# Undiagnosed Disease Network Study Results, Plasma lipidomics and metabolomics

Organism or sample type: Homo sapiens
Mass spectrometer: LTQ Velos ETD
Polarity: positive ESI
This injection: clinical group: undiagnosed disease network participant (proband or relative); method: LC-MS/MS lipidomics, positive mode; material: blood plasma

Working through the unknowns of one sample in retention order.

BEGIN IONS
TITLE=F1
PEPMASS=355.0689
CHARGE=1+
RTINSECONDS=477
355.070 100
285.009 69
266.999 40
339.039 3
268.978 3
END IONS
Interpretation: Reads as siloxane background ion. Confidence 0.95.

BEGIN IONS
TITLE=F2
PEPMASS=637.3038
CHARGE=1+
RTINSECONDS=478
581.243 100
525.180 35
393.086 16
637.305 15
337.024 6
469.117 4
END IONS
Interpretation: Best ion formula, uncertain: C33H51O8P2+. This ion alone may not settle the call. Confidence 0.73.
Annotated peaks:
637.305 C33H51O8P2+ precursor
581.243 C29H43O8P2+ (loss of C4H8)
525.180 C25H35O8P2+
393.086 C15H23O8P2+
337.024 C11H15O8P2+

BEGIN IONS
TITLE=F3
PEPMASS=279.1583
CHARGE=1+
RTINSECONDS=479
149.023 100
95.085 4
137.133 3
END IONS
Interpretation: Tentatively Dibutyl phthalate, CCCCOC(=O)c1ccccc1C(=O)OCCCC or a related isomer (C16H22O4, [M+H]+). Confidence 0.52.
Annotated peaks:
149.023 C8H5O3+
95.085 C7H11+
Ranked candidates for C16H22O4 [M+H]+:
Dibutyl phthalate, CCCCOC(=O)c1ccccc1C(=O)OCCCC: 0.52
Diisobutyl phthalate, CC(C)COC(=O)c1ccccc1C(=O)OCC(C)C: 0.07
MEHP, CCCCC(CC)COC(=O)c1ccccc1C(=O)O: 0.05
not listed: 0.36

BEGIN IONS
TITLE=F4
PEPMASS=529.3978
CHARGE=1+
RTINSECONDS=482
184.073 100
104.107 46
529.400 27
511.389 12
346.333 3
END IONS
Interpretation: Precursor loses H2O to 511.389. Candidate ion formulas, none certain: C32H53N2O4+, score 0.79; C25H58N2O7P+, score 0.19. If right, neutral C32H52N2O4, [M+H]+. Assuming C32H53N2O4+: fragments: 511.389 C32H51N2O3+, 104.107 C5H14NO+. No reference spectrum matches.

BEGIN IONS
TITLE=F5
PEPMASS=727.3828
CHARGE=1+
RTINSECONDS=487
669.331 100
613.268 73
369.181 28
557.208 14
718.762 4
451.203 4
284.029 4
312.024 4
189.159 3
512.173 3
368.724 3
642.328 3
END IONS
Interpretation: No formula scored well. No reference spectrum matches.

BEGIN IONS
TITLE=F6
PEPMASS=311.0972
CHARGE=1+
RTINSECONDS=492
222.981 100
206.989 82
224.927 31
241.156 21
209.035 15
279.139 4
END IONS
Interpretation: Reads as siloxane background ion. This scan alone may not settle the call. Confidence 0.93.

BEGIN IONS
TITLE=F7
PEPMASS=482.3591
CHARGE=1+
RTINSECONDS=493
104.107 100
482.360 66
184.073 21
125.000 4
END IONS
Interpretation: Probably LPC O-16:0, C24H52NO6P, as [M+H]+. Confidence 0.84.
Annotated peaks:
482.360 C24H53NO6P+ precursor
184.073 C5H15NO4P+
104.107 C5H14NO+

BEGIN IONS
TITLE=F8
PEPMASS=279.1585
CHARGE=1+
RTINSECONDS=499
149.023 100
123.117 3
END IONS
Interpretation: Tentatively Dibutyl phthalate, CCCCOC(=O)c1ccccc1C(=O)OCCCC or a related isomer (C16H22O4, [M+H]+). Likely class: Benzene and substituted derivatives. Confidence 0.52.
Annotated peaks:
149.023 C8H5O3+
Ranked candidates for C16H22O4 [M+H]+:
Dibutyl phthalate, CCCCOC(=O)c1ccccc1C(=O)OCCCC: 0.52
Diisobutyl phthalate, CC(C)COC(=O)c1ccccc1C(=O)OCC(C)C: 0.07
MEHP, CCCCC(CC)COC(=O)c1ccccc1C(=O)O: 0.05
not listed: 0.36
